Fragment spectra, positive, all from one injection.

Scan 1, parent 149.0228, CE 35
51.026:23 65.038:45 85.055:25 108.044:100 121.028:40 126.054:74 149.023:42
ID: Fragment formulas: 121.028 C7H5O2+, 65.038 C5H5+. Composition C8H5O3+; not identified further. Some main peaks are unassigned, so the spectrum may be mixed. The spectrum may be mixed. It comes off at 704 s.

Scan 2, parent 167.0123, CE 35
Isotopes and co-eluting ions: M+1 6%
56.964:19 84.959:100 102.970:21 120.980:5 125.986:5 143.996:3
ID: Likely inorganic or metal-containing ion. It comes off at 705 s.

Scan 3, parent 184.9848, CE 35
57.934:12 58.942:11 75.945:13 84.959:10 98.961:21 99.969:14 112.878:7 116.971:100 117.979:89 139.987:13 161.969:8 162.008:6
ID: Likely inorganic or metal-containing ion. It comes off at 705 s.

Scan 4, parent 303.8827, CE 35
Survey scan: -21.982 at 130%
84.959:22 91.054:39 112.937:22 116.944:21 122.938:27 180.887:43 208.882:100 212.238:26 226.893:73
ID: Likely inorganic or metal-containing ion. It comes off at 704 s.

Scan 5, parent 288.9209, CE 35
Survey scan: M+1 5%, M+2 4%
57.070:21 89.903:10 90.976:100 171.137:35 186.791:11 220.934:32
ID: No confident match or formula. It comes off at 704 s.

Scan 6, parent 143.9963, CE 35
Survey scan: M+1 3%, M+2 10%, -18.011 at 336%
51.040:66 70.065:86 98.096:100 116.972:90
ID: Likely inorganic or metal-containing ion. A better scan would help confirm this. It comes off at 705 s.

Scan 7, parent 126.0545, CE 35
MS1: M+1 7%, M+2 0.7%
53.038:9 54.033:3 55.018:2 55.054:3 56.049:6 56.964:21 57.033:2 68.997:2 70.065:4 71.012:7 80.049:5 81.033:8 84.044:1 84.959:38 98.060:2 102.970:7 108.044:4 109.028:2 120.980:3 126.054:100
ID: Main product ions: 81.033 C5H5O+, 53.038 C4H5+. Ion C6H8NO2+, likely [M+H]+ of C6H7NO2; structure open. It comes off at 705 s.

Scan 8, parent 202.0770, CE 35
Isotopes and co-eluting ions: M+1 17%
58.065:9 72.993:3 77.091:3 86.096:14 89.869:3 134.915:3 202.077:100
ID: Unassigned. It comes off at 704 s.

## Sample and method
Organism or sample type: Homo sapiens
Instrument: Obitrap ID-X Tribrid
Sample: method: HILIC, positive ESI, metabolomics; decomposition stage: Fresh; clinical group: deceased body donor; time: 2-10 days (fresh, pre-placement); material: tibial bone
Project: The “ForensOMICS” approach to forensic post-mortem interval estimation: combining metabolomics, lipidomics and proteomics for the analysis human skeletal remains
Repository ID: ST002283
